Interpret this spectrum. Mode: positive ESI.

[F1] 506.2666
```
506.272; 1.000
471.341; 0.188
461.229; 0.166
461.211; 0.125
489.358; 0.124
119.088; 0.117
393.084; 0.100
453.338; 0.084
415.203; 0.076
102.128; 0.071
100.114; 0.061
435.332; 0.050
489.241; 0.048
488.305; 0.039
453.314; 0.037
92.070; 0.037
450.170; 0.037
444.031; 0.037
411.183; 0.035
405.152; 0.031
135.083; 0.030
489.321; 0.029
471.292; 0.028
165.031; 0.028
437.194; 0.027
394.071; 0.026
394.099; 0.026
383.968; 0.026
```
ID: Losses from the precursor: NH3 to 489.241, C2H7N to 461.211, C3H9NO2 to 415.203. Fragments with one fitting formula: 102.128 C6H16N+, 92.070 C3H10NO2+. No confident formula. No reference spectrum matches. Eluted at 0.9 min.

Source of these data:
Organism: Homo sapiens
This injection: method: reversed-phase LC-MS, positive mode, QTOF; clinical group: healthy control; treatment: rest; material: plasma
Data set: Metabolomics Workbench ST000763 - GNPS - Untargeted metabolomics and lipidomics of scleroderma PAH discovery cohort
